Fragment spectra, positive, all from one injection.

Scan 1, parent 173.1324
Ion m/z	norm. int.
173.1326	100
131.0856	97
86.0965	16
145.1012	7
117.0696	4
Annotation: Precursor loses C3H6 to 131.0856. By mass alone: 131.0856 C10H11+. No formula scored well. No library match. RT 5.3 min.

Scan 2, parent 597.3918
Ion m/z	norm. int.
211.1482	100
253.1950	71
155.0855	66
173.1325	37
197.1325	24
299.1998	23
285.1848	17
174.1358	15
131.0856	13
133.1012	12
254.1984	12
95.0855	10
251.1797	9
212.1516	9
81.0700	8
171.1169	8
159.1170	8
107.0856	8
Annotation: By mass alone: 173.1325 C13H17+, 171.1169 C13H15+, 155.0855 C12H11+, 131.0856 C10H11+, 107.0856 C8H11+, 95.0855 C7H11+, 81.0700 C6H9+. No formula scored well. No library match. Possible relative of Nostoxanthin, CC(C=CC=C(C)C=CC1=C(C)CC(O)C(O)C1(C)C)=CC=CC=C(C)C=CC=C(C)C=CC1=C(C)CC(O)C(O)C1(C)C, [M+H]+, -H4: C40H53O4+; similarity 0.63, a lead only. RT 5.3 min.

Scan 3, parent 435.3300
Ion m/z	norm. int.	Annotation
133.1012	100
109.1012	63	C8H13+
93.0699	58	C7H9+
135.1169	54
435.3336	49	C23H47O7+ precursor
173.1325	46	C13H17+
81.0700	45	C6H9+
107.0856	43	C8H11+
95.0856	41	C7H11+
147.1169	41
121.1012	40
255.2108	38
123.1168	38	C9H15+
159.1171	32
131.0855	30	C10H11+
253.1951	30
389.3224	25
145.1011	24
Annotation: Ion formula probably C23H47O7+. Another ion of the same compound would help confirm this. Confidence 0.58. RT 5.3 min.

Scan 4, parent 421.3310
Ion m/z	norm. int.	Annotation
421.3289	100	C26H45O4+ precursor
187.1118	40	C13H15O+
269.1898	31
133.1012	16
95.0856	14	C7H11+
109.1012	13	C8H13+
81.0700	12	C6H9+
121.1012	12
161.1324	11	C12H17+
107.0855	11	C8H11+
159.1169	10
199.1118	10	C14H15O+
137.1326	9	C10H17+
179.1429	9	C12H19O+
83.0856	9	C6H11+
135.1169	9
93.0699	8	C7H9+
105.0698	7	C8H9+
Annotation: Ion formula probably C26H45O4+. Confidence 0.84. RT 5.4 min.
Possible structures for C26H44O4 [M+H]+ (probability): Obeticholic acid, CCC1C(O)C2C3CCC(C(C)CCC(=O)O)C3(C)CCC2C2(C)CCC(O)CC12: 0.10; other: 0.90

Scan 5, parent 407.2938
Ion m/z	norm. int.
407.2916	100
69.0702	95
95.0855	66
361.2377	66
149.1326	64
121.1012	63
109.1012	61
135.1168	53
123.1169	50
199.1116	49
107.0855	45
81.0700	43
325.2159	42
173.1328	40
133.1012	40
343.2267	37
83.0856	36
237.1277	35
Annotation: By mass alone: 173.1328 C13H17+, 149.1326 C11H17+, 123.1169 C9H15+, 109.1012 C8H13+, 107.0855 C8H11+, 95.0855 C7H11+, 83.0856 C6H11+, 81.0700 C6H9+, 69.0702 C5H9+. No formula scored well. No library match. RT 5.4 min.

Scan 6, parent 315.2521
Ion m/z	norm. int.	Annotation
187.1118	100
301.2367	69	C17H33O4+ (loss of CH2)
95.0855	50	C7H11+
81.0700	46	C6H9+
205.1951	46	C15H25+
135.1168	45
121.1012	43
109.1012	42	C8H13+
83.0856	38	C6H11+
69.0702	38	C5H9+
149.1325	32	C11H17+
223.2058	31	C15H27O+ (loss of C3H8O3)
97.1012	29	C7H13+
123.1168	27	C9H15+
269.1888	25
147.0804	24	C10H11O+
57.0703	23	C4H9+
107.0855	22	C8H11+
Annotation: Ion C18H35O4+, likely [M+H]+ of C18H34O4; structure open. Confidence 0.98. RT 5.4 min.
Possible structures for C18H34O4 [M+H]+ (probability): Dimethyl hexadecanedioate, COC(=O)CCCCCCCCCCCCCCC(=O)OC: 0.24; other: 0.76

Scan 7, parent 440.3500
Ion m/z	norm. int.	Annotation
423.3257	100	C29H43O2+ (loss of NH3)
189.1274	65	C13H17O+
271.2054	46	C19H27O+
161.1325	44	C12H17+
153.1274	20	C10H17O+
81.0700	16	C6H9+
133.1012	16
95.0855	15	C7H11+
119.0855	14	C9H11+
109.1012	13	C8H13+
93.0699	13	C7H9+
147.1169	12
173.1324	12	C13H17+
135.1168	12
121.1011	11
215.1434	11	C15H19O+
424.3287	11
105.0699	11	C8H9+
Annotation: Ion C29H46NO2+, likely [M+NH4]+ of C29H42O2; structure open. Confidence 0.89. RT 5.5 min.

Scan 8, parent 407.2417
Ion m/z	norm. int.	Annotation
133.1012	100
109.1012	76	C8H13+
95.0855	67	C7H11+
135.1168	53
173.1326	49	C13H17+
121.1011	47
149.1326	44	C11H17+
81.0700	43	C6H9+
159.1169	39
123.1168	36	C9H15+
93.0699	35	C7H9+
107.0855	35	C8H11+
69.0702	34	C5H9+
361.2380	34	C22H33O4+ (loss of CH2O2)
147.1169	34
389.3208	33
131.0856	33	C10H11+
153.1274	33	C10H17O+
Annotation: Ion C23H35O6+, likely [M+H]+ of C23H34O6; structure open. A better scan would help confirm this. Confidence 0.82. RT 5.5 min.

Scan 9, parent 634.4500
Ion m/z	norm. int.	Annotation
301.2154	100
173.1325	53	C13H17+
133.1011	41
253.1949	34	C19H25+
299.1997	33
255.2106	33	C19H27+
109.1012	31	C8H13+
271.2051	23	C19H27O+
317.2101	21
147.1168	21
123.1167	20	C9H15+
315.1948	18
159.1169	14
95.0855	14	C7H11+
131.0855	13	C10H11+
187.1117	13	C13H15O+
211.1483	13	C16H19+
201.1638	12	C15H21+
Annotation: Ion formula probably C31H65NNaO10+. Another ion of the same compound would help confirm this. Confidence 0.88. RT 5.7 min.

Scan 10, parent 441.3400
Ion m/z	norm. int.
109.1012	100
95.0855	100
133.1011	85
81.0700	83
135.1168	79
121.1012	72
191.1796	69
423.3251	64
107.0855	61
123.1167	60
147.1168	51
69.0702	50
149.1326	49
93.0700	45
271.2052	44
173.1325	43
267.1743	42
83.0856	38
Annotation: By mass alone: 173.1325 C13H17+, 149.1326 C11H17+, 123.1167 C9H15+, 109.1012 C8H13+, 107.0855 C8H11+, 95.0855 C7H11+, 93.0700 C7H9+, 83.0856 C6H11+, 81.0700 C6H9+, 69.0702 C5H9+. Formula candidates: C26H49O3S+ (86% of fragment height). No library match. RT 5.7 min.

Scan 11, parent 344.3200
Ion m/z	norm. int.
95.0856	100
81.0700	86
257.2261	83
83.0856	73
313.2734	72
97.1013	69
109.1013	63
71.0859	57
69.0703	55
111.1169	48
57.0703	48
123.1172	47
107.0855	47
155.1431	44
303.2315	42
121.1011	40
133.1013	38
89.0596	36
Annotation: By mass alone: 123.1172 C9H15+, 111.1169 C8H15+, 109.1013 C8H13+, 107.0855 C8H11+, 97.1013 C7H13+, 95.0856 C7H11+, 89.0596 C4H9O2+, 83.0856 C6H11+, 81.0700 C6H9+, 71.0859 C5H11+, 69.0703 C5H9+, 57.0703 C4H9+. Commonly read as 89.0596 (polyethylene glycol unit), though other structures fit. No formula scored well. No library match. RT 5.7 min.

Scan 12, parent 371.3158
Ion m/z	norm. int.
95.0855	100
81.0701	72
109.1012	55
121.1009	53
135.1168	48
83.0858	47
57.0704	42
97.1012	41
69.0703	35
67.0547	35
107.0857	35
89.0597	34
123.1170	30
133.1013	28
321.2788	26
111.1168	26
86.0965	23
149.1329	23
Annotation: By mass alone: 149.1329 C11H17+, 123.1170 C9H15+, 111.1168 C8H15+, 109.1012 C8H13+, 107.0857 C8H11+, 97.1012 C7H13+, 95.0855 C7H11+, 89.0597 C4H9O2+, 86.0965 C5H12N+, 83.0858 C6H11+, 81.0701 C6H9+, 69.0703 C5H9+, 67.0547 C5H7+, 57.0704 C4H9+. Commonly read as 89.0597 (polyethylene glycol unit), 86.0965 (leucine or isoleucine immonium), though other structures fit. No formula scored well. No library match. RT 5.8 min.

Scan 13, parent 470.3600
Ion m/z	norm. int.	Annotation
109.1013	100	C8H13+
255.2109	89	C19H27+
95.0856	86	C7H11+
135.1170	83
133.1013	82
245.1900	77	C17H25O+
123.1169	76	C9H15+
107.0856	67	C8H11+
93.0700	65	C7H9+
173.1325	65	C13H17+
121.1012	62
81.0701	62	C6H9+
147.1170	52
159.1172	50
151.1119	47	C10H15O+
301.2156	42	C20H29O2+
69.0702	41	C5H9+
257.2266	40	C19H29+
Annotation: Ion formula probably C30H48NO3+. Confidence 0.53. RT 5.8 min.

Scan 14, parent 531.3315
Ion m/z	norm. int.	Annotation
469.3314	100	C30H45O4+ (loss of CH2O3)
81.0701	52	C6H9+
95.0856	50	C7H11+
133.1015	47
109.1012	46	C8H13+
121.1009	39
107.0856	37	C8H11+
147.1169	37
135.1169	35
145.1013	31
123.1168	28	C9H15+
119.0855	28	C9H11+
411.2893	28	C27H39O3+
159.1167	27
149.1328	25	C11H17+
423.3264	25	C29H43O2+
173.1329	25	C13H17+
317.2121	25	C20H29O3+
Annotation: Ion formula probably C31H47O7+. Confidence 0.70. RT 5.8 min.

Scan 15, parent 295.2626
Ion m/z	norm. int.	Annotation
81.0701	100	C6H9+
69.0702	87	C5H9+
245.2262	77	C18H29+ (loss of CH6O2)
95.0857	76	C7H11+
83.0858	75	C6H11+
97.1012	70	C7H13+
263.2372	66	C18H31O+ (loss of CH4O)
109.1016	58	C8H13+
135.1171	54
93.0700	51	C7H9+
107.0859	49	C8H11+
133.1012	46
67.0547	44	C5H7+
147.1160	42
55.0548	42	C4H7+
121.1014	38
57.0704	37	C4H9+
277.2168	37
Annotation: A weak lead: FA 18:1;O methyl ester, C19H36O3, [M+H-H2O]+. Confidence 0.66. RT 6.0 min.

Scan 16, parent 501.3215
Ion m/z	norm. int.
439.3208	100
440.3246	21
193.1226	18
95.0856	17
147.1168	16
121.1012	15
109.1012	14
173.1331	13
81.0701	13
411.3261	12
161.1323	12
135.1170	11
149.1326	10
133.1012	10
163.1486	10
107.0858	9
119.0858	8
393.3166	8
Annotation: Formula candidates: C30H45O6+ (94% of fragment height). Assuming C30H45O6+: assigned ions: 439.3208 C29H43O3+, 411.3261 C28H43O2+, 393.3166 C28H41O+, 193.1226 C12H17O2+, 173.1331 C13H17+, 163.1486 C12H19+, 161.1323 C12H17+, 149.1326 C11H17+, 119.0858 C9H11+, 109.1012 C8H13+, 107.0858 C8H11+, 95.0856 C7H11+, 81.0701 C6H9+. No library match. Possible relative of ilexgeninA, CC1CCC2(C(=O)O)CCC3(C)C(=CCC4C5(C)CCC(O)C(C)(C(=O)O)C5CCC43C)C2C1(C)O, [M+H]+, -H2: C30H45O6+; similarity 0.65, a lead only. RT 6.0 min.

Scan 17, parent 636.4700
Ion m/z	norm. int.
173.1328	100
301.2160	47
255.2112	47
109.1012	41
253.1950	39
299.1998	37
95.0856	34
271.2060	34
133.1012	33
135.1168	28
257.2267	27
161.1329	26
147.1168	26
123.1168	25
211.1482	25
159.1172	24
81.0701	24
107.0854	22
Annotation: By mass alone: 173.1328 C13H17+, 161.1329 C12H17+, 123.1168 C9H15+, 109.1012 C8H13+, 107.0854 C8H11+, 95.0856 C7H11+, 81.0701 C6H9+. No formula scored well. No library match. RT 6.0 min.

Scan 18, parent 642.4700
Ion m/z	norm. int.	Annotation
187.1119	100	C13H15O+
315.1956	99	C20H27O3+
95.0856	57	C7H11+
173.1324	56	C13H17+
81.0701	55	C6H9+
109.1012	50	C8H13+
93.0700	43	C7H9+
133.1010	41
307.2269	41	C19H31O3+
135.1172	35
191.1792	34	C14H23+
147.1168	33
107.0858	31	C8H11+
67.0547	31	C5H7+
253.1949	31	C19H25+
123.1166	30	C9H15+
121.1012	29
149.1328	29	C11H17+
Annotation: Ion formula probably C37H65NNaO6+. Another ion of the same compound would help confirm this. Confidence 0.62. RT 6.0 min.

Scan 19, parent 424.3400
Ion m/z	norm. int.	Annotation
392.3178	100	C24H42NO3+ (loss of CH4O)
95.0857	38	C7H11+
81.0702	31	C6H9+
364.3202	29	C23H42NO2+ (loss of C2H4O2)
71.0859	28	C5H11+
299.2590	27	C18H35O3+
83.0858	25	C6H11+
424.3412	24	C25H46NO4+ precursor
57.0704	24	C4H9+
348.3270	24	C23H42NO+ (loss of C2H4O3)
109.1012	24	C8H13+
69.0703	23	C5H9+
107.0856	21	C8H11+
97.1013	18	C7H13+
123.1170	17	C9H15+
135.1170	16
121.1015	16
93.0702	16	C7H9+
Annotation: Ion formula probably C25H46NO4+. Confidence 0.55. RT 6.1 min.

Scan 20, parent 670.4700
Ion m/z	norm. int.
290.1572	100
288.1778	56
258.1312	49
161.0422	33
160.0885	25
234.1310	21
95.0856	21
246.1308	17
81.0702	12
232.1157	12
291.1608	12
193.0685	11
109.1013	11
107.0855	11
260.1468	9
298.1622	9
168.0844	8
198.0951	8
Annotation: Formula candidates: C37H68NO7S+ (100% of fragment height). Assuming C37H68NO7S+: main product ions: 298.1622 C19H24NS+, 290.1572 C17H24NOS+, 288.1778 C18H26NS+, 260.1468 C16H22NS+, 258.1312 C16H20NS+, 246.1308 C15H20NS+, 234.1310 C14H20NS+, 232.1157 C14H18NS+, 198.0951 C10H16NOS+, 193.0685 C11H13OS+, 168.0844 C9H14NS+, 161.0422 C10H9S+, 109.1013 C8H13+, 107.0855 C8H11+, 95.0856 C7H11+, 81.0702 C6H9+. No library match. RT 6.1 min.

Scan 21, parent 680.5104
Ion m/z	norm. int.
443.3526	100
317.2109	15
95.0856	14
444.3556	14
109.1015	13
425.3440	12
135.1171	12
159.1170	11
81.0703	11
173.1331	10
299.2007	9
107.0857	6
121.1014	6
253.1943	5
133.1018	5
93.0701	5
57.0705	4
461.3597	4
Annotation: By mass alone: 173.1331 C13H17+, 109.1015 C8H13+, 107.0857 C8H11+, 95.0856 C7H11+, 81.0703 C6H9+. No formula scored well. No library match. RT 6.1 min.

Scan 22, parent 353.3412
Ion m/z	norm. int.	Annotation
312.3256	100
57.0704	95	C4H9+
69.0703	70	C5H9+
83.0857	64	C6H11+
135.1169	63
95.0856	63	C7H11+
121.1012	59
81.0702	55	C6H9+
149.1326	55	C11H17+
303.3040	48	C22H39+ (loss of CH6O2)
71.0857	47	C5H11+
97.1013	43	C7H13+
74.0968	42
107.0854	40	C8H11+
321.3158	38	C22H41O+ (loss of CH4O)
109.1014	29	C8H13+
85.1015	28	C6H13+
67.0548	27	C5H7+
Annotation: The ion is C23H45O2+. Confidence 1.00. RT 6.1 min.

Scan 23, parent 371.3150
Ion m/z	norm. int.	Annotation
97.1012	100	C7H13+
95.0857	94	C7H11+
69.0703	86	C5H9+
97.0649	73	C6H9O+
83.0857	68	C6H11+
81.0703	64	C6H9+
109.1015	63	C8H13+
57.0705	57	C4H9+
135.1172	40
121.1012	38
123.1167	38	C9H15+
287.2368	35	C20H31O+ (loss of C2H12O3)
149.1325	33	C11H17+
303.3036	32
89.0597	32
147.1172	30
107.0858	30	C8H11+
73.0287	29	C3H5O2+
Annotation: Likely the lipid MG 19:1 (C22H42O4, [M+H]+). Confidence 0.71. RT 6.1 min.

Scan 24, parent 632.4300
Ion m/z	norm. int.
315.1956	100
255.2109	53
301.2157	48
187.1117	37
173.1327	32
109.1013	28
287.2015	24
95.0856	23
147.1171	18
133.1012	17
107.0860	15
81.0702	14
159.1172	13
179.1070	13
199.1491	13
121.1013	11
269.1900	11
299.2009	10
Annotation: Formula candidates: C40H58NO5+ (100% of fragment height); C33H63NO8P+ (100% of fragment height). Assuming C40H58NO5+: fragments: 315.1956 C20H27O3+, 301.2157 C20H29O2+, 299.2009 C20H27O2+, 287.2015 C19H27O2+, 269.1900 C19H25O+, 255.2109 C19H27+, 199.1491 C15H19+, 187.1117 C13H15O+, 179.1070 C11H15O2+, 173.1327 C13H17+, 109.1013 C8H13+, 107.0860 C8H11+, 95.0856 C7H11+, 81.0702 C6H9+. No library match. RT 6.1 min.

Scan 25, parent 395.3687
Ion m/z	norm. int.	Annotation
395.3676	100	C29H47+ precursor
81.0701	72	C6H9+
159.1170	70
145.1012	70
133.1012	49
95.0856	47	C7H11+
147.1167	36
69.0703	31	C5H9+
57.0704	30	C4H9+
71.0859	25	C5H11+
107.0856	24	C8H11+
173.1327	22	C13H17+
109.1015	22	C8H13+
85.1013	22	C6H13+
111.1169	21	C8H15+
93.0700	20	C7H9+
105.0700	19	C8H9+
83.0858	19	C6H11+
Annotation: Ion C29H47+, likely [M+H-2H2O]+ of C29H50O2; structure open. Confidence 0.86. RT 6.1 min.

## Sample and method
Source given for the study: environmental samples
Acquired on: Q Exactive
Preparation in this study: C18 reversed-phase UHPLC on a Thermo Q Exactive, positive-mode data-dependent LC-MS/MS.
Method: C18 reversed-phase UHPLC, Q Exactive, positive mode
Data set: EMP 500 Metabolomics
Keywords: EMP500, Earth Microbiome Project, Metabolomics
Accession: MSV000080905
